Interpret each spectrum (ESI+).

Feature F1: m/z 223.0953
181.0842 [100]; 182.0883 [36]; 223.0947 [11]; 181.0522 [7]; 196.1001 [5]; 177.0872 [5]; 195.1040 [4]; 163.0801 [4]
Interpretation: Likely formula C12H14O4 ([M+H]+, ion C12H15O4+). This scan alone may not settle the call. Confidence 0.91. RT = 206 s.
Peak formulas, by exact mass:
- 181.0842 = C10H13O3+ loss of C2H2O
- 223.0947 = precursor

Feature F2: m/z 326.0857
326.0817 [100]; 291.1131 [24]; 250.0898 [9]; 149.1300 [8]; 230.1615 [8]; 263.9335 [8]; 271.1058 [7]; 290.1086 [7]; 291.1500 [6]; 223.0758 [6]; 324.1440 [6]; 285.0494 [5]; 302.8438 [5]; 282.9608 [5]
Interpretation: Ion formula C18H14ClFN3+; adduct and structure open. RT = 183 s

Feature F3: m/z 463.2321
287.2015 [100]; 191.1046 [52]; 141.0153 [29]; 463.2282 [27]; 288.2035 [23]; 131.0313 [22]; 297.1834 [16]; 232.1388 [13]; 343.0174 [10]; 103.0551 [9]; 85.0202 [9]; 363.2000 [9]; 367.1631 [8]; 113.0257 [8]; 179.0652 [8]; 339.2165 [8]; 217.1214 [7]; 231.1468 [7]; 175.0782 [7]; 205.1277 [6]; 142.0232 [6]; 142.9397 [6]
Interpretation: Ion formula probably C25H35O8+. This scan alone may not settle the call. Confidence 0.77. RT = 228 s.
Peak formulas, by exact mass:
- 103.0551 = C8H7+
- 191.1046 = C12H15O2+
- 217.1214 = C14H17O2+
- 287.2015 = C19H27O2+
- 297.1834 = C20H25O2+
- 339.2165 = C19H31O5+
- 363.2000 = C17H31O8+
- 463.2282 = precursor

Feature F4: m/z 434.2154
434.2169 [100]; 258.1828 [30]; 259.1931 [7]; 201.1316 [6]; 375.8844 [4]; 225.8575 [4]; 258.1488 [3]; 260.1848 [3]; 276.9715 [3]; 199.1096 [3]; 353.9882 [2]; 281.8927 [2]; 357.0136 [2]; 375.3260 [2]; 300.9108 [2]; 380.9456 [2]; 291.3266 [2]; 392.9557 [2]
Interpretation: Ion formula probably C23H32NO7+. This scan alone may not settle the call. Confidence 0.74. RT = 131 s.
Peak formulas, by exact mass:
- 199.1096 = C14H15O+
- 258.1488 = C16H20NO2+
- 434.2169 = precursor
Chance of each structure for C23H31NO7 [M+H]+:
- dextrorphan O-glucuronide, CN1CCC23CCCCC2C1Cc1ccc(OC2OC(C(=O)O)C(O)C(O)C2O)cc13, p=24%
- CN1CCC23CCC1CC2CCc1ccc(OC2OC(C(=O)O)C(O)C(O)C2O)cc13, p=3%
- not listed, p=73%

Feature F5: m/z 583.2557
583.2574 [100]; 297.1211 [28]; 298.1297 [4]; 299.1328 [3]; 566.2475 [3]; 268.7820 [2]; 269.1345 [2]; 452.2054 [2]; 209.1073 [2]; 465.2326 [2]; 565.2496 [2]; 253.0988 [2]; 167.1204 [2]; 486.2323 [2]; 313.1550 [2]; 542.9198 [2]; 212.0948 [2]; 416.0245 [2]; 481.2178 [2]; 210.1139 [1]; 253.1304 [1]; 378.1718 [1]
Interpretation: Ion formula probably C33H35N4O6+. Confidence 0.83. RT = 223 s.
Peak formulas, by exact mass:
- 209.1073 = C14H13N2+
- 210.1139 = C11H16NO3+
- 253.1304 = C11H17N4O3+
- 269.1345 = C21H17+
- 298.1297 = C14H20NO6+
- 299.1328 = C12H19N4O5+
- 378.1718 = C23H24NO4+
- 452.2054 = C26H30NO6+
- 486.2323 = C30H32NO5+ loss of C3H3N3O
- 565.2496 = C33H33N4O5+ loss of H2O
- 583.2574 = precursor
Chance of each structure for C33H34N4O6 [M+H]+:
- C=CC1=C(C)C(=O)NC1=Cc1[nH]c(Cc2[nH]c3c(c2CCC(=O)O)C(C)C2=C(C=C)C(=O)NC2=C3)c(CCC(=O)O)c1C, p=21%
- COc1cn2c(c(Cc3c4n(cc(OC)c3=O)-c3c(ccnc3CC(C)C)C4O)c1=O)C(=O)c1ccnc(CC(C)C)c1-2 (in silico), p=3%
- not listed, p=76%

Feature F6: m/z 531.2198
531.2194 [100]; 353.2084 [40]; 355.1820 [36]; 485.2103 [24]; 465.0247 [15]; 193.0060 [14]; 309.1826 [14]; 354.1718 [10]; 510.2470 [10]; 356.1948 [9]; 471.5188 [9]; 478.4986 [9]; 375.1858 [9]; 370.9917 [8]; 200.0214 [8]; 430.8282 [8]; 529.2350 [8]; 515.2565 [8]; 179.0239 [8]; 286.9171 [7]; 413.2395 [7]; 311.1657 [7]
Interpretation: Ion formula probably C26H36NaO10+. This scan alone may not settle the call. RT = 229 s

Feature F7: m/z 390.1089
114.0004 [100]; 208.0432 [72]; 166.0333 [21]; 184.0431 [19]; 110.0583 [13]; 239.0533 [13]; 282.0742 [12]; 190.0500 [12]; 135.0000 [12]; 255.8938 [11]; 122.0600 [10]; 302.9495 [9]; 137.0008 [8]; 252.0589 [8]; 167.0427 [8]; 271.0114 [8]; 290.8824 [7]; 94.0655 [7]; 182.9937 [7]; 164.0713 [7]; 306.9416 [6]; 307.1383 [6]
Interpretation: Likely cefprozil, CC=CC1=C(C(=O)O)N2C(=O)C(NC(=O)C(N)c3ccc(O)cc3)C2SC1 or a close isomer (C18H19N3O5S, [M+H]+). Likely class: Lactams. Confidence 0.84. RT = 135 s.
Peak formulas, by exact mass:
- 94.0655 = C6H8N+
- 110.0583 = C6H8NO+
- 114.0004 = C4H4NOS+
- 122.0600 = C7H8NO+
- 137.0008 = C2H5N2O3S+
- 164.0713 = C9H10NO2+
- 166.0333 = C8H8NOS+
- 184.0431 = C8H10NO2S+
- 190.0500 = C10H8NO3+
- 208.0432 = C10H10NO2S+
- 239.0533 = C15H11OS+
- 282.0742 = C16H12NO4+
Chance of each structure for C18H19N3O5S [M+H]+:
- cefprozil, CC=CC1=C(C(=O)O)N2C(=O)C(NC(=O)C(N)c3ccc(O)cc3)C2SC1, p=84%
- CCC1OC(=O)C2=C1CSC1C(NC(=O)C(N)c3ccc(O)cc3)C(=O)N21, p=5%
- CC=CC1=C(C(=O)O)N2C(=O)CC2SC1NC(=O)C(N)c1ccc(O)cc1, p=4%
- not listed, p=7%

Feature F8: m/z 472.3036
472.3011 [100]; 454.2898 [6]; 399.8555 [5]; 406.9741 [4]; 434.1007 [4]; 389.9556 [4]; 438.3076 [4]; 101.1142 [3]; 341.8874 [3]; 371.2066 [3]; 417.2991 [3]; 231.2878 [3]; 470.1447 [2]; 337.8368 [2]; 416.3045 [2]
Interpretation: Ion formula C26H43NNaO5+; adduct and structure open. This ion alone may not settle the call. RT = 223 s

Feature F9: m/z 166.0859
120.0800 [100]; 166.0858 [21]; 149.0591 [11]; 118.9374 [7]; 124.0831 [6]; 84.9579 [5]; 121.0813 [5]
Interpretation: Ion formula C9H12NO2+; adduct and structure open. Confidence 0.92. RT = 35 s.
Peak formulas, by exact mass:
- 120.0800 = C8H10N+ loss of CH2O2
- 149.0591 = C9H9O2+ loss of NH3
- 166.0858 = precursor
Chance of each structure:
- Cinnamic acid, O=C(O)C=Cc1ccccc1 as [M+NH4]+, p=30%
- Phenylalanine, NC(Cc1ccccc1)C(=O)O as [M+H]+, p=8%
- not listed, p=62%

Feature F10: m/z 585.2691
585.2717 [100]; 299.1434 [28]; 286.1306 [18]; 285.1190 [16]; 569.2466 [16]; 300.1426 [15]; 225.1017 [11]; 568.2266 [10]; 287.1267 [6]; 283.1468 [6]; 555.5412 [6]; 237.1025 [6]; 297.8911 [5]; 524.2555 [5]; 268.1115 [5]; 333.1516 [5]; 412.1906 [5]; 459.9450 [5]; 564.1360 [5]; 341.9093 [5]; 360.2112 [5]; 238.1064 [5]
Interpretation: Ion formula probably C33H37N4O6+. Likely class: Tetrapyrroles and derivatives. This scan alone may not settle the call. Confidence 0.84. RT = 175 s.
Peak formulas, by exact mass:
- 225.1017 = C14H13N2O+
- 237.1025 = C15H13N2O+
- 238.1064 = C12H16NO4+
- 268.1115 = C20H14N+
- 285.1190 = C11H17N4O5+
- 299.1434 = C22H19O+
- 300.1426 = C14H22NO6+
- 524.2555 = C32H34N3O4+ loss of CH3NO2
- 585.2717 = precursor
Chance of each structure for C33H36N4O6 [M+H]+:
- C=CC1=C(C)C(=O)NC1=Cc1[nH]c(Cc2[nH]c(C=C3NC(=O)C(C)=C3C=C)c(C)c2CCC(=O)O)c(CCC(=O)O)c1C, p=7%
- C=Cc1c(Cc2[nH]c(C=C3NC(=O)C(CCC(=O)O)=C3C)c(C)c2C=C)[nH]c(C=C2NC(=O)C(CCC(=O)O)=C2C)c1C, p=5%
- C=Cc1c(Cc2[nH]c(C=C3NC(=O)C(C)=C3CCC(=O)O)c(C)c2C=C)[nH]c(C=C2NC(=O)C(C)=C2CCC(=O)O)c1C, p=4%
- not listed, p=84%

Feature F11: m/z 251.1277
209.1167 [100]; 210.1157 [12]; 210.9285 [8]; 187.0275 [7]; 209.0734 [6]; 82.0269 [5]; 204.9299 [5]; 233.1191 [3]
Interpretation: Ion formula probably C14H19O4+. Confidence 0.51. RT = 231 s.
Peak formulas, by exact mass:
- 209.1167 = C12H17O3+ loss of C2H2O
Chance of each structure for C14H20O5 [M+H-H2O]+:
- CCCCCc1oc(CCC(=O)O)c(C(=O)O)c1C, p=30%
- not listed, p=70%

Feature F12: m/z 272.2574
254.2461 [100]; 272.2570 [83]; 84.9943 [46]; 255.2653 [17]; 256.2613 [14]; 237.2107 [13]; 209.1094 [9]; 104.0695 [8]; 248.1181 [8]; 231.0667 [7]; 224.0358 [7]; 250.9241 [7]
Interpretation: Ion formula probably C16H34NO2+. Confidence 0.51. RT = 225 s.
Peak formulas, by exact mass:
- 104.0695 = C4H10NO2+
- 254.2461 = C16H32NO+ loss of H2O
- 272.2570 = precursor
Chance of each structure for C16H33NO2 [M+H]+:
- 3-dehydrohexadecasphinganine, CCCCCCCCCCCCCC(=O)C(N)CO, p=13%
- not listed, p=87%

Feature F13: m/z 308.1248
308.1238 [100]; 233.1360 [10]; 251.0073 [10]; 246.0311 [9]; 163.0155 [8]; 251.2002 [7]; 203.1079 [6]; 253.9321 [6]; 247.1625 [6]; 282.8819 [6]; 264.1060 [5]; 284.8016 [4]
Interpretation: Ion formula C17H19NNaO3+; adduct and structure open. This ion alone may not settle the call. RT = 235 s

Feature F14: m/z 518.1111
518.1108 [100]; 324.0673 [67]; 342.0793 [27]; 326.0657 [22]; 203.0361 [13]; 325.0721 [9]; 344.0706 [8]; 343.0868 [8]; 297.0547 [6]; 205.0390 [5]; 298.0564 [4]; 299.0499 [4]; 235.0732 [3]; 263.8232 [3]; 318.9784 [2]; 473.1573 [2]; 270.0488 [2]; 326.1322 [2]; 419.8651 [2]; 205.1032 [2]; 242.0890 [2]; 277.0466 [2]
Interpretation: Tentatively 1-hydroxymidazolam beta-glucuronide, O=C(O)C1OC(OCc2ncc3n2-c2ccc(Cl)cc2C(c2ccccc2F)=NC3)C(O)C(O)C1O or a related isomer (C24H21ClFN3O7, [M+H]+). Likely class: Benzodiazepines. Confidence 0.63. RT = 171 s.
Chance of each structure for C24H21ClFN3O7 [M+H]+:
- 1-hydroxymidazolam beta-glucuronide, O=C(O)C1OC(OCc2ncc3n2-c2ccc(Cl)cc2C(c2ccccc2F)=NC3)C(O)C(O)C1O, p=63%
- 4-hydroxymidazolam beta-glucuronide, Cc1ncc2n1-c1ccc(Cl)cc1C(c1ccccc1F)=NC2OC1OC(C(=O)O)C(O)C(O)C1O, p=5%
- not listed, p=32%

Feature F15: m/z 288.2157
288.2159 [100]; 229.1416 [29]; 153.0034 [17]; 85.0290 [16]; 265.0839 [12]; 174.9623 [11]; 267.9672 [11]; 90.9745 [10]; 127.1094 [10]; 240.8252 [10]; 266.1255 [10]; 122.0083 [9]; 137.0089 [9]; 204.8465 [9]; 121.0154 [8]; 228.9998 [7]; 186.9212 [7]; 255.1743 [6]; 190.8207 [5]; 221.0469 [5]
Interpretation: Ion formula C15H30NO4+; adduct and structure open. This scan alone may not settle the call. RT = 188 s

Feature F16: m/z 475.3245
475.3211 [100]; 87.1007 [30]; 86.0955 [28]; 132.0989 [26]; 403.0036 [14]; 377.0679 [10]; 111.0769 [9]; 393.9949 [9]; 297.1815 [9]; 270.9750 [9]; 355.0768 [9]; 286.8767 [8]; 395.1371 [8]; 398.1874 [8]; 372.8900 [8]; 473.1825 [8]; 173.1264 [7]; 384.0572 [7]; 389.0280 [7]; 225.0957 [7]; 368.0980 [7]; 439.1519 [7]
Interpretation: Ion formula C24H44N4NaO4+; adduct and structure open. This ion alone may not settle the call. RT = 162 s

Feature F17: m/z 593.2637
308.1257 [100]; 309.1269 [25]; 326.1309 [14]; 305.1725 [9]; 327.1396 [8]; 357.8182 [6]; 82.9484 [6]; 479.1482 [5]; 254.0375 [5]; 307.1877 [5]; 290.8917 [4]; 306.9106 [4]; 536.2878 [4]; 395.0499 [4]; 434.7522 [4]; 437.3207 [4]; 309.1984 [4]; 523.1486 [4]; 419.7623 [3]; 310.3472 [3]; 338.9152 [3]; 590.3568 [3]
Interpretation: Ion formula probably C36H37N2O6+. This scan alone may not settle the call. Confidence 0.75. RT = 236 s.
Peak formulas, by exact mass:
- 327.1396 = C23H19O2+
- 479.1482 = C30H23O6+

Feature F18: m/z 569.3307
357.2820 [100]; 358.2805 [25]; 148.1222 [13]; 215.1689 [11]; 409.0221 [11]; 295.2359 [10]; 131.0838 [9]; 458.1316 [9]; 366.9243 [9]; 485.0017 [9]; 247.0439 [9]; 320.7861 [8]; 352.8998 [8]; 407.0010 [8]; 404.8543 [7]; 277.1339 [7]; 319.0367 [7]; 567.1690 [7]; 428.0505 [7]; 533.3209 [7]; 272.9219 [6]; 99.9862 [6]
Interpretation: Ion formula probably C30H49O10+. Confidence 0.59. RT = 219 s.
Peak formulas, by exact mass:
- 131.0838 = C10H11+
- 247.0439 = C9H11O8+
- 357.2820 = C24H37O2+
Chance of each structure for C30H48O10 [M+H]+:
- hyodeoxycholate 6-O-(beta-glucuronate), CC(CCC(=O)O)C1CCC2C3CC(OC4OC(C(=O)O)C(O)C(O)C4O)C4CC(O)CCC4(C)C3CCC12C, p=13%
- CC(CCC(=O)O)C1CCC2C3C(O)CC4CC(OC5OC(C(=O)O)C(O)C(O)C5O)CCC4(C)C3CCC12C, p=3%
- not listed, p=84%

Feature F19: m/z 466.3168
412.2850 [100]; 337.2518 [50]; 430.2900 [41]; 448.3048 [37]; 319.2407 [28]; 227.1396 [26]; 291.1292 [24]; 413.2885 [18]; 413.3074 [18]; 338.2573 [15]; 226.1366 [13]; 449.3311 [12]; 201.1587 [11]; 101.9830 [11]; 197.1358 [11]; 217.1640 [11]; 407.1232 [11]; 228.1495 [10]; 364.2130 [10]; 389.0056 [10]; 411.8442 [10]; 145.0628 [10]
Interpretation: Tentatively glycocholic acid, CC(CCC(=O)NCC(=O)O)C1CCC2C3C(O)CC4CC(O)CCC4(C)C3CC(O)C12C or a related isomer (C26H43NO6, [M+H]+). Likely class: Steroids and steroid derivatives. Confidence 0.58. RT = 206 s.
Peak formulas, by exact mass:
- 101.9830 = C2NO4+
- 319.2407 = C24H31+
- 337.2518 = C24H33O+
- 364.2130 = C20H30NO5+
- 412.2850 = C26H38NO3+ loss of 3 H2O
- 448.3048 = C26H42NO5+ loss of H2O

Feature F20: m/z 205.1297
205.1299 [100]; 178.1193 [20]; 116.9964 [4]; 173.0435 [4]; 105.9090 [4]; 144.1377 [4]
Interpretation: Ion formula C10H18N2NaO+; adduct and structure open. This scan alone may not settle the call. Confidence 0.92. RT = 181 s.
Peak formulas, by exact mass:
- 178.1193 = C9H17NNaO+ loss of HCN
- 205.1299 = precursor

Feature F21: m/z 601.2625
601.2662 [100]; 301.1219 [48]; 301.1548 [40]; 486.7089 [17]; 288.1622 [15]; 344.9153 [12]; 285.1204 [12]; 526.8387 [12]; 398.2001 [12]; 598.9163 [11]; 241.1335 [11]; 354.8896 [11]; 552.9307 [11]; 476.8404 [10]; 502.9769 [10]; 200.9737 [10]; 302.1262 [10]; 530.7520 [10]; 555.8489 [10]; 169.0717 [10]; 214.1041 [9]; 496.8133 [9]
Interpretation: Ion formula probably C33H37N4O7+. This scan alone may not settle the call. Confidence 0.69. RT = 172 s.
Peak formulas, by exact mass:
- 214.1041 = C5H16N3O6+
- 241.1335 = C15H17N2O+
- 301.1548 = C17H21N2O3+
- 601.2662 = precursor

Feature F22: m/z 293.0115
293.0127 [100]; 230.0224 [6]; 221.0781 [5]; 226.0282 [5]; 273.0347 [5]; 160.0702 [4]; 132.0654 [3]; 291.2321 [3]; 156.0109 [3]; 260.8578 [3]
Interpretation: [M+Na]+ of C9H10N4O2S2; best candidate, uncertain: sulfamethizole, Cc1nnc(NS(=O)(=O)c2ccc(N)cc2)s1. This ion alone may not settle the call. Confidence 0.61. RT = 149 s

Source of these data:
Sample origin: Homo sapiens
Acquired on: maXis
Preparation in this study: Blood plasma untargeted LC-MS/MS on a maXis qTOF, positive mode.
Sample: method: LC-MS/MS positive mode maXis; treatment: probe drugs (omeprazole, dextromethorphan, caffeine, midazolam); clinical group: after antibiotics; material: blood plasma; time: 060 min after dosing
Project: INN - Drug Metabolism Blood
Keywords: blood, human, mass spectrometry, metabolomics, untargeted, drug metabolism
